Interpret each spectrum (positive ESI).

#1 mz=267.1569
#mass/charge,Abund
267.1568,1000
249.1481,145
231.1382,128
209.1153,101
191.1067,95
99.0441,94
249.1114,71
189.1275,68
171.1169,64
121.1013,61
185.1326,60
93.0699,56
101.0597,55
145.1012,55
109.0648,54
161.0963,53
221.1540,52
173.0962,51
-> Best ion formula, uncertain: C13H24NaO4+. A better scan would help confirm this. RT 2.0 min.
Peak formulas, by exact mass: 93.0699 C7H9+ (C6H15NaO4 lost) | 99.0441 C5H7O2+ (C8H17NaO2 lost) | 101.0597 C5H9O2+ (C8H15NaO2 lost) | 109.0648 C7H9O+ (C6H15NaO3 lost) | 121.1013 C9H13+ (C4H11NaO4 lost) | 145.1012 C11H13+ (C2H11NaO4 lost) | 161.0963 C11H13O+ (C2H11NaO3 lost) | 171.1169 C13H15+ (H9NaO4 lost) | 189.1275 C13H17O+ (H7NaO3 lost) | 209.1153 C10H18NaO3+ (C3H6O lost) | 267.1568 precursor

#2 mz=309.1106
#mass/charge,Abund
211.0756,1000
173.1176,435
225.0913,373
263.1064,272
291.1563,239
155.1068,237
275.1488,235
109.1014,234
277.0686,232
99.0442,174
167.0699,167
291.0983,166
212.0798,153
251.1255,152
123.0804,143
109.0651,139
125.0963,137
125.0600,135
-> Best ion formula, uncertain: C19H17O4+. This spectrum alone may not be enough to confirm it. RT 2.0 min.
Peak formulas, by exact mass: 99.0442 C5H7O2+ | 109.0651 C7H9O+ | 123.0804 C8H11O+ (C11H6O3 lost) | 125.0600 C7H9O2+ (C12H8O2 lost) | 167.0699 C9H11O3+ (C10H6O lost) | 211.0756 C14H11O2+ (C5H6O2 lost) | 225.0913 C15H13O2+ (C4H4O2 lost) | 263.1064 C18H15O2+ (CH2O2 lost)

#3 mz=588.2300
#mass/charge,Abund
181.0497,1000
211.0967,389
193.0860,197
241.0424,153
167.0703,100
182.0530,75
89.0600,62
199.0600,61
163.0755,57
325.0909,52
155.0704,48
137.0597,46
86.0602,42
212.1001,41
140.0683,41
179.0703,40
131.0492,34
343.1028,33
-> Ion C26H38NO14+, likely [M+NH4]+ of C26H34O14; structure open. RT 1.9 min.
Peak formulas, by exact mass: 89.0600 C4H9O2+ | 137.0597 C8H9O2+ | 155.0704 C8H11O3+ | 163.0755 C10H11O2+ | 167.0703 C9H11O3+ | 179.0703 C10H11O3+ | 181.0497 C9H9O4+ | 193.0860 C11H13O3+ | 199.0600 C9H11O5+ | 211.0967 C11H15O4+ | 325.0909 C15H17O8+

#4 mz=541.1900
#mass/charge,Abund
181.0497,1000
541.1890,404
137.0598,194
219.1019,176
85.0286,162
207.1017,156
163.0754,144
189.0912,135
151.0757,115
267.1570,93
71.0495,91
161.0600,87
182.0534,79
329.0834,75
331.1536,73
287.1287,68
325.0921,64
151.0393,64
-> Ion C23H34NaO13+, likely [M+Na]+ of C23H34O13; structure open. A better scan would help confirm this. RT 2.0 min.
Peak formulas, by exact mass: 71.0495 C4H7O+ | 85.0286 C4H5O2+ | 137.0598 C8H9O2+ | 151.0393 C8H7O3+ | 151.0757 C9H11O2+ | 161.0600 C10H9O2+ | 163.0754 C10H11O2+ | 181.0497 C9H9O4+ | 189.0912 C12H13O2+ | 207.1017 C12H15O3+ | 219.1019 C13H15O3+ | 267.1570 C13H24NaO4+ | 287.1287 C17H19O4+ | 325.0921 C15H17O8+ | 329.0834 C12H18NaO9+ | 331.1536 C19H23O5+ | 541.1890 precursor
Possible structures for C23H34O13 [M+Na]+ (probability): 0.11 COc1cc(CCCO)cc(OC)c1OC1OC(COC(=O)CC(C)(O)CC(=O)O)C(O)C(O)C1O (in silico) | 0.89 none of these

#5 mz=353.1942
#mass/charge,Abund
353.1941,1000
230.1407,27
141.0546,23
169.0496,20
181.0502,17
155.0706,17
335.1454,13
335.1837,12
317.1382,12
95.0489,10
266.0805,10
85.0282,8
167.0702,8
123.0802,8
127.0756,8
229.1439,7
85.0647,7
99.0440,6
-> Best ion formula, uncertain: C17H30NaO6+. RT 2.0 min.
Peak formulas, by exact mass: 85.0282 C4H5O2+ | 85.0647 C5H9O+ | 95.0489 C6H7O+ | 99.0440 C5H7O2+ | 123.0802 C8H11O+ | 127.0756 C7H11O2+ | 141.0546 C7H9O3+ | 155.0706 C8H11O3+ (C9H19NaO3 lost) | 167.0702 C9H11O3+ (C8H19NaO3 lost) | 169.0496 C8H9O4+ (C9H21NaO2 lost) | 181.0502 C9H9O4+ (C8H21NaO2 lost) | 229.1439 C12H21O4+ (C5H9NaO2 lost) | 335.1837 C17H28NaO5+ (H2O lost) | 353.1941 precursor

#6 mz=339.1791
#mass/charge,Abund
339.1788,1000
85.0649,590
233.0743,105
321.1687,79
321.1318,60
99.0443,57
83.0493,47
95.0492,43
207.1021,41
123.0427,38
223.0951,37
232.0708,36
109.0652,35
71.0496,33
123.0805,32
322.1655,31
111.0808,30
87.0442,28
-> Best ion formula, uncertain: C16H28NaO6+. RT 2.0 min.
Peak formulas, by exact mass: 71.0496 C4H7O+ | 83.0493 C5H7O+ | 85.0649 C5H9O+ | 87.0442 C4H7O2+ | 95.0492 C6H7O+ | 99.0443 C5H7O2+ | 109.0652 C7H9O+ | 111.0808 C7H11O+ | 123.0427 C5H8NaO2+ | 123.0805 C8H11O+ | 223.0951 C10H16NaO4+ (C6H12O2 lost) | 321.1687 C16H26NaO5+ (H2O lost) | 339.1788 precursor

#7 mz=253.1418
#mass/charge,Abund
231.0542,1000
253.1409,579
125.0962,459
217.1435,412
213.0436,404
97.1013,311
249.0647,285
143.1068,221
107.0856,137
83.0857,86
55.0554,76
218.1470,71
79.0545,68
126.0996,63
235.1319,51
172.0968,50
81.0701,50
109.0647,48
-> By mass alone: 143.1068 C8H15O2+, 125.0962 C8H13O+, 107.0856 C8H11+, 97.1013 C7H13+, 83.0857 C6H11+, 79.0545 C6H7+. No formula scored well. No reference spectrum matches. RT 1.9 min.

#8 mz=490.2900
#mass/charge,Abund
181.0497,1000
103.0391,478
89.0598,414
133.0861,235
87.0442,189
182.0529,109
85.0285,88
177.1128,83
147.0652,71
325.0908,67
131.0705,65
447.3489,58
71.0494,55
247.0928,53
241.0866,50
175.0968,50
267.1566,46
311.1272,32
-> By mass alone: 133.0861 C6H13O3+, 131.0705 C6H11O3+, 103.0391 C4H7O3+, 89.0598 C4H9O2+, 87.0442 C4H7O2+, 85.0285 C4H5O2+, 71.0494 C4H7O+. Candidate ion formulas, none certain: C26H40N3O6+, score 0.44. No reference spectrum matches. RT 2.0 min.

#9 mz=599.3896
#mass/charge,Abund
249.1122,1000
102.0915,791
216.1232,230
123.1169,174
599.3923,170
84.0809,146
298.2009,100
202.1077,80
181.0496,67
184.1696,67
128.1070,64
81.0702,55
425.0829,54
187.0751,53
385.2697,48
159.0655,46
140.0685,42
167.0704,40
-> Candidate ion formulas, none certain: C31H55N2O9+, score 0.53. Under C31H55N2O9+: main product ions: 385.2697 C20H37N2O5+, 298.2009 C16H28NO4+, 249.1122 C14H17O4+, 216.1232 C10H18NO4+, 202.1077 C9H16NO4+, 187.0751 C12H11O2+, 184.1696 C11H22NO+, 181.0496 C9H9O4+, 167.0704 C9H11O3+, 159.0655 C7H11O4+, 128.1070 C7H14NO+, 123.1169 C9H15+, 102.0915 C5H12NO+, 84.0809 C5H10N+, 81.0702 C6H9+. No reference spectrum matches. RT 1.9 min.

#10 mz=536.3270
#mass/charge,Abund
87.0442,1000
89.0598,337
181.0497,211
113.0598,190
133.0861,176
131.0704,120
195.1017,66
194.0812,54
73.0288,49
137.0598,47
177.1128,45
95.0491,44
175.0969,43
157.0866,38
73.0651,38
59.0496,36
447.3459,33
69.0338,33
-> Ion C22H50NO13+, likely [M+NH4]+ of C22H46O13; structure open. RT 1.9 min.
Peak formulas, by exact mass: 73.0288 C3H5O2+ | 87.0442 C4H7O2+ | 89.0598 C4H9O2+ | 95.0491 C6H7O+ | 113.0598 C6H9O2+ | 131.0704 C6H11O3+ | 133.0861 C6H13O3+ | 137.0598 C8H9O2+ | 175.0969 C8H15O4+ | 177.1128 C8H17O4+ | 181.0497 C9H9O4+ | 194.0812 C10H12NO3+ | 195.1017 C11H15O3+

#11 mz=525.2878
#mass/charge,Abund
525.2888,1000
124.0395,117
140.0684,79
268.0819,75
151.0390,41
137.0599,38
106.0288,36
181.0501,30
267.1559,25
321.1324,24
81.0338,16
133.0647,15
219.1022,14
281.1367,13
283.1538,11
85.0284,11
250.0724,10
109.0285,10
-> Best ion formula, uncertain: C24H45O12+. A better scan would help confirm this. RT 2.0 min.

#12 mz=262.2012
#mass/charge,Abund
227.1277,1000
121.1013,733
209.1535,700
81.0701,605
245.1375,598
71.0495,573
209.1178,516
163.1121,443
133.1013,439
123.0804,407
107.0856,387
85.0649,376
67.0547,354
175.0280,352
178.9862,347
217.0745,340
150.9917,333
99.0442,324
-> Ion C13H28NO4+, likely [M+NH4]+ of C13H24O4; structure open. RT 2.0 min.
Peak formulas, by exact mass: 67.0547 C5H7+ (C8H21NO4 lost) | 71.0495 C4H7O+ (C9H21NO3 lost) | 81.0701 C6H9+ (C7H19NO4 lost) | 85.0649 C5H9O+ (C8H19NO3 lost) | 99.0442 C5H7O2+ (C8H21NO2 lost) | 107.0856 C8H11+ (C5H17NO4 lost) | 121.1013 C9H13+ (C4H15NO4 lost) | 123.0804 C8H11O+ (C5H17NO3 lost) | 133.1013 C10H13+ (C3H15NO4 lost) | 163.1121 C11H15O+ (C2H13NO3 lost) | 209.1535 C13H21O2+ (2 H2O + NH3 lost)

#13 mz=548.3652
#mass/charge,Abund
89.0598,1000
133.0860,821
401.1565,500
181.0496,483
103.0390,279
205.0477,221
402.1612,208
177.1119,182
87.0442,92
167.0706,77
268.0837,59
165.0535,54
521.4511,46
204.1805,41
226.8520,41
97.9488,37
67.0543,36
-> Best ion formula, uncertain: C24H54NO12+. Class: Organooxygen compounds. RT 2.0 min.
Peak formulas, by exact mass: 87.0442 C4H7O2+ | 89.0598 C4H9O2+ | 103.0390 C4H7O3+ | 133.0860 C6H13O3+ | 167.0706 C9H11O3+ | 177.1119 C8H17O4+ | 181.0496 C9H9O4+
Possible structures for C24H50O12 [M+NH4]+ (probability): 0.10 OCCOCCOCCOCCOCCOCCCCOCCOCCOCCOCCOCCO (in silico) | 0.03 CCOCCOCCOCCOCCOCCOCCOCCOCCOCCOCCOCCO (in silico) | 0.87 none of these

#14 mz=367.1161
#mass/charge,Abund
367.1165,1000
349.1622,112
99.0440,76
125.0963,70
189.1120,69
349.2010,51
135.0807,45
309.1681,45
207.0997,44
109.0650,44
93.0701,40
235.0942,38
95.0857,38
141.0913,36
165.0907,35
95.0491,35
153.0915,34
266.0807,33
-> Best ion formula, uncertain: C19H20NaO6+. This ion alone may not settle the call. RT 2.0 min.
Peak formulas, by exact mass: 93.0701 C7H9+ | 95.0491 C6H7O+ | 95.0857 C7H11+ | 99.0440 C5H7O2+ | 109.0650 C7H9O+ | 125.0963 C8H13O+ | 135.0807 C9H11O+ | 141.0913 C8H13O2+ | 153.0915 C9H13O2+ | 165.0907 C10H13O2+ | 235.0942 C11H16NaO4+ (C8H4O2 lost) | 367.1165 precursor

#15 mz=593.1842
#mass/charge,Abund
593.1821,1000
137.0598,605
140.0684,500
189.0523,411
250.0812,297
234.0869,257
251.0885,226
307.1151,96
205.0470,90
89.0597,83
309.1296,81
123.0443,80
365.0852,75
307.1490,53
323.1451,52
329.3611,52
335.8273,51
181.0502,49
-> Ion C26H34NaO14+, likely [M+Na]+ of C26H34O14; structure open. A better scan would help confirm this. RT 1.9 min.
Peak formulas, by exact mass: 89.0597 C4H9O2+ | 123.0443 C7H7O2+ | 137.0598 C8H9O2+ | 181.0502 C9H9O4+ | 189.0523 C9H10NaO3+ | 205.0470 C9H10NaO4+ | 234.0869 C11H15NaO4+• | 250.0812 C11H15NaO5+• | 251.0885 C11H16NaO5+ | 307.1151 C14H20NaO6+ | 307.1490 C24H19+ | 365.0852 C15H18NaO9+ | 593.1821 precursor
Possible structures for C26H34O14 [M+Na]+ (probability): 0.11 COc1cc(C(=O)OCC2OC(Oc3c(OC)cc(CC(O)CO)cc3OC)C(O)C(O)C2O)cc(OC)c1O (in silico) | 0.89 none of these

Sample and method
Organism or sample type: Homo sapiens
Mass spectrometer: Q Exactive
Study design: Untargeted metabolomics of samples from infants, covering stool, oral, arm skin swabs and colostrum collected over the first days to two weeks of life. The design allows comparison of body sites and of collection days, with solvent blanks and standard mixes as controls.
Sample: material: oral cavity swab; method: C18 reverse phase, positive ESI, Q Exactive; time: day 3; extract: ethanol-water (9:1)
